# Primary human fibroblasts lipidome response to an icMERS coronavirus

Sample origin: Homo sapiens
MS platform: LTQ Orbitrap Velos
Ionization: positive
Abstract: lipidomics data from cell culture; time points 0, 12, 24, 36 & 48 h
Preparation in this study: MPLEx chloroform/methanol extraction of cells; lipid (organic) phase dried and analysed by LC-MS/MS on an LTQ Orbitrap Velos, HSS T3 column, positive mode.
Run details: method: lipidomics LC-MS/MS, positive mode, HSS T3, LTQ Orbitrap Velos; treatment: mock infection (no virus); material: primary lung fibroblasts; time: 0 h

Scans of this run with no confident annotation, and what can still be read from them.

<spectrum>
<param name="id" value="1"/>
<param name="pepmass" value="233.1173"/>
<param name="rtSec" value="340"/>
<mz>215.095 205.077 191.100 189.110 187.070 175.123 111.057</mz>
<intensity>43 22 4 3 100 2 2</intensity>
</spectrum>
Composition C14H17O3+; not identified further. A better scan would help confirm this. Much of the strong signal is not assigned to this ion.

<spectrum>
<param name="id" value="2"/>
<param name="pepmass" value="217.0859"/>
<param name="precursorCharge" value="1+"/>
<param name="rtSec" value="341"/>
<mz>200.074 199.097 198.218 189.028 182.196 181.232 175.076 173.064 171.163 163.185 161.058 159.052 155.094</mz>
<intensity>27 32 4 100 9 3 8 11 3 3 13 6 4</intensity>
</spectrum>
Composition C13H13O3+; not identified further. A better scan would help confirm this. Much of the strong signal is not assigned to this ion.

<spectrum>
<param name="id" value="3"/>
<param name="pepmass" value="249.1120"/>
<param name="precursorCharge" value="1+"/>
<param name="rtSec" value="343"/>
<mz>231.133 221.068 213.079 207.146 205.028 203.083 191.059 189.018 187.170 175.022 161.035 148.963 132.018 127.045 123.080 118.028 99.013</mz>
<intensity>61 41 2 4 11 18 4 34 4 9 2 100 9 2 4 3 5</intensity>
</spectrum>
Composition C14H17O4+; not identified further. A better scan would help confirm this. Much of the strong signal is not assigned to this ion.

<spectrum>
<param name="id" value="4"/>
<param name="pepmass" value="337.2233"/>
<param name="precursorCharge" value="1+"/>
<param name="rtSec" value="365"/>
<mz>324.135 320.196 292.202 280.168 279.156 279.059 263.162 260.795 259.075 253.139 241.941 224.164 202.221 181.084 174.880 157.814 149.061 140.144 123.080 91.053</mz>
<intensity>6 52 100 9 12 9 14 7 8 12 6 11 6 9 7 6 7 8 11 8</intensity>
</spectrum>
Ion formula probably C17H29N4O3+.
Peak formulas, by exact mass: m/z 320.196 C17H26N3O3+ (NH3 lost) | m/z 292.202 C16H26N3O2+ (CH3NO lost) | m/z 263.162 C14H21N3O2+• | m/z 224.164 C13H22NO2+ | m/z 140.144 C9H18N+ | m/z 123.080 C8H11O+ | m/z 91.053 C7H7+

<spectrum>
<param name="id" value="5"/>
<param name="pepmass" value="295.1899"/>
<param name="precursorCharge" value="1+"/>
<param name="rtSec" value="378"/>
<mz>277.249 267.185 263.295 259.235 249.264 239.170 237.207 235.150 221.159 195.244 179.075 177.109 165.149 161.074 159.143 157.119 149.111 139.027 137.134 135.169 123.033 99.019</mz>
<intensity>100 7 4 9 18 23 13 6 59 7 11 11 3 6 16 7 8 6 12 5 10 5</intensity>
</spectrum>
Composition C17H27O4+; not identified further. A better scan would help confirm this. Much of the strong signal is not assigned to this ion.

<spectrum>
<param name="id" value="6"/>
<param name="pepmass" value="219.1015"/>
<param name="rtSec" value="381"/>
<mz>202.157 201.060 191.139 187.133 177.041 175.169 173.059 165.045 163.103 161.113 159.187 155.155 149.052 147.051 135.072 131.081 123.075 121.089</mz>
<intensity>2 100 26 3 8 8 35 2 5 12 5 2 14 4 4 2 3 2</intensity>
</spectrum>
Composition C13H15O3+; not identified further. A better scan would help confirm this. Much of the strong signal is not assigned to this ion.

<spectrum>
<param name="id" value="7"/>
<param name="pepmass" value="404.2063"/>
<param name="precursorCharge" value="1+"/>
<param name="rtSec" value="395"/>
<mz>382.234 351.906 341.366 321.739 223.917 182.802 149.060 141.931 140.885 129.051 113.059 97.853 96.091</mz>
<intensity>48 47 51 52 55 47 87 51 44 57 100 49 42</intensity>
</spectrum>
Ion formula probably C22H30NO6+.

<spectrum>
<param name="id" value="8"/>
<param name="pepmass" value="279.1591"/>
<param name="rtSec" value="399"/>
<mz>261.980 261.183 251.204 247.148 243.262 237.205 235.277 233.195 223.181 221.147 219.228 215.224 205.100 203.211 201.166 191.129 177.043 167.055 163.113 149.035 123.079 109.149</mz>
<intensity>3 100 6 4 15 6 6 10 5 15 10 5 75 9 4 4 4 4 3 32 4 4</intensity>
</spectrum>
Composition C16H23O4+; not identified further. A better scan would help confirm this.

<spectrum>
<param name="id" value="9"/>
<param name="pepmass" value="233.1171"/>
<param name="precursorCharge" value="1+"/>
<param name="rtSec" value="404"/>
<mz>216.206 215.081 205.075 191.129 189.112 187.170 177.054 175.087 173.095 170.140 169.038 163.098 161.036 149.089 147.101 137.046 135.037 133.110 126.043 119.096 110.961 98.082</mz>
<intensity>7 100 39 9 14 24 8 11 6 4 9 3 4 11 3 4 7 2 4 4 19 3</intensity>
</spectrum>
Composition C14H17O3+; not identified further. A better scan would help confirm this. Much of the strong signal is not assigned to this ion.

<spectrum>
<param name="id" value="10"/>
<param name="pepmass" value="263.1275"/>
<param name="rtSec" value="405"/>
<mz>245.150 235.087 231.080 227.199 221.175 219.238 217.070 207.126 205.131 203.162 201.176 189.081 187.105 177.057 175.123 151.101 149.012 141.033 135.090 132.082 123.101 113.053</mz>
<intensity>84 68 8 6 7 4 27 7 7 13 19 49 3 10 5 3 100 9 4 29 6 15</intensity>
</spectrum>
Composition C15H19O4+; not identified further. A better scan would help confirm this. Much of the strong signal is not assigned to this ion.

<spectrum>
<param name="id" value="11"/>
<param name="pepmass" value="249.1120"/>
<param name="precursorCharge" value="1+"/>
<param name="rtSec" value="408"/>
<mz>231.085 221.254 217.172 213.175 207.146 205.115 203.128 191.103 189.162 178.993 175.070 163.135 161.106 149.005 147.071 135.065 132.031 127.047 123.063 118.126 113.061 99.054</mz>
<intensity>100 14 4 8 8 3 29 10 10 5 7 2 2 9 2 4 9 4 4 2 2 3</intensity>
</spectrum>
Composition C14H17O4+; not identified further. A better scan would help confirm this. Much of the strong signal is not assigned to this ion.

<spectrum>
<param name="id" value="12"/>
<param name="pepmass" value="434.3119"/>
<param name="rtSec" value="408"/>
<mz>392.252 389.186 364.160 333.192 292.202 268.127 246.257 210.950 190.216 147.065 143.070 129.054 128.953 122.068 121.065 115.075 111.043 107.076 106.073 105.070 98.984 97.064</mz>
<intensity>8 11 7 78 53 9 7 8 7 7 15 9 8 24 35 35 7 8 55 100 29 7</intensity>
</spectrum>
By mass alone: 147.065 C6H11O4+, 129.054 C6H9O3+, 121.065 C8H9O+, 115.075 C6H11O2+, 105.070 C8H9+.

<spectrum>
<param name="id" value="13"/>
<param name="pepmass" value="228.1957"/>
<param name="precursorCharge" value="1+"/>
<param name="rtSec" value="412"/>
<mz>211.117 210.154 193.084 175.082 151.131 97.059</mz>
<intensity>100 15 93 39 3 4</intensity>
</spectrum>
Ion formula probably C13H26NO2+. A better scan would help confirm this. Much of the strong signal is not assigned to this ion.

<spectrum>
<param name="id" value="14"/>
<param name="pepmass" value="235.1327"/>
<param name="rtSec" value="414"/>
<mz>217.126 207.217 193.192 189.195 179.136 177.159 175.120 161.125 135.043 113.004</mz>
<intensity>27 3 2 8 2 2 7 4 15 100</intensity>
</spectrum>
Ion formula probably C14H19O3+. Much of the strong signal is not assigned to this ion.

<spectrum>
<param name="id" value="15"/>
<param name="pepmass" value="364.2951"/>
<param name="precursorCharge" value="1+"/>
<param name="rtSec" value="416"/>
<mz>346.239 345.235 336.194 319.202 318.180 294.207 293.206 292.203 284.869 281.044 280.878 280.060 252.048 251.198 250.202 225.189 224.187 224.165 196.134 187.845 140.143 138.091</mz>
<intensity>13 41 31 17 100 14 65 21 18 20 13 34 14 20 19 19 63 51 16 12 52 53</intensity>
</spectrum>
Ion formula probably C21H38N3O2+. A better scan would help confirm this.

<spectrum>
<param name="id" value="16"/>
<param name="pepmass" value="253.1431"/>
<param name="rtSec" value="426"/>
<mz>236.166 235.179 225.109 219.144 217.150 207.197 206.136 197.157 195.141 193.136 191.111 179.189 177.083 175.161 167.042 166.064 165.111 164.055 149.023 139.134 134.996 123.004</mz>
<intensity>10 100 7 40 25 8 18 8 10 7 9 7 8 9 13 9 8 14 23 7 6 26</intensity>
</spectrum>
Composition C14H21O4+; not identified further. A better scan would help confirm this. Much of the strong signal is not assigned to this ion.

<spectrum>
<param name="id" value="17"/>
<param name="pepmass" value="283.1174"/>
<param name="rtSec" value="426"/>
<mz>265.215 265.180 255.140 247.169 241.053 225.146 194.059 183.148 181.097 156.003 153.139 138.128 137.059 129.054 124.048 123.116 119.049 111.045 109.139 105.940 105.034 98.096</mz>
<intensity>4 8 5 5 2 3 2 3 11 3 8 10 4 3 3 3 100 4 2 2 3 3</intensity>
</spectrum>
Unassigned.

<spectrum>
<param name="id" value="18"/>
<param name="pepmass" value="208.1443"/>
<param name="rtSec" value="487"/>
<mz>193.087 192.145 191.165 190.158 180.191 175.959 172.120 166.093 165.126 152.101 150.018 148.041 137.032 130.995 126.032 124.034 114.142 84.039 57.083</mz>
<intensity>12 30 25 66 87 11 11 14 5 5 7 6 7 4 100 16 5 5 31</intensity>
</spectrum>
Ion formula probably C11H18N3O+. A better scan would help confirm this. Much of the strong signal is not assigned to this ion.

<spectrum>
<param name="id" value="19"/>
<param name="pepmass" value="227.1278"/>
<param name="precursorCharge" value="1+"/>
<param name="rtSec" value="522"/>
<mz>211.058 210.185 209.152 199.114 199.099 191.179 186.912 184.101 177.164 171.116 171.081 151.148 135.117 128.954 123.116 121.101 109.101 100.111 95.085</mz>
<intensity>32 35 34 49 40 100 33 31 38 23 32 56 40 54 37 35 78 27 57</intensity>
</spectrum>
Ion formula probably C12H19O4+.

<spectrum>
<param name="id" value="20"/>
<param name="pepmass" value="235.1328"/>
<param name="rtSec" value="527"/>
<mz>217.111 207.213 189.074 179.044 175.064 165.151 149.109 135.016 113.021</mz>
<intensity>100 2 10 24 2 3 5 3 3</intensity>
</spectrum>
Composition C14H19O3+; not identified further. A better scan would help confirm this. Much of the strong signal is not assigned to this ion.

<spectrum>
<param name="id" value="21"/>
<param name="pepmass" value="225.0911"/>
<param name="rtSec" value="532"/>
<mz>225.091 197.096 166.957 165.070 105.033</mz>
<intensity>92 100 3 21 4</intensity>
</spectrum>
Composition C15H13O2+; not identified further.
Peak formulas, by exact mass: m/z 225.091 C15H13O2+ (precursor) | m/z 197.096 C14H13O+ (CO lost) | m/z 165.070 C13H9+ (C2H4O2 lost) | m/z 105.033 C7H5O+
Ranked candidates: Fenoprofen, CC(C(=O)O)c1cccc(Oc2ccccc2)c1 as [M+H-H2O]+, p=0.30 | O=C1C2C=CC=CC1C1OC2c2ccccc21 as [M+H]+, p=0.05 | none of these, p=0.65

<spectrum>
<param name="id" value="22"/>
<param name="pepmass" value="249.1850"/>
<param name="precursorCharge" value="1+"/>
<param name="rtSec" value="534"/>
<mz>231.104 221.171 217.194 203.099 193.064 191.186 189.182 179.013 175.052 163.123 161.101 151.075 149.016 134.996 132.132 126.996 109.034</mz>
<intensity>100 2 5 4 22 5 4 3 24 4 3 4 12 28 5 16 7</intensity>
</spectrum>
Composition C16H25O2+; not identified further. A better scan would help confirm this. Much of the strong signal is not assigned to this ion.
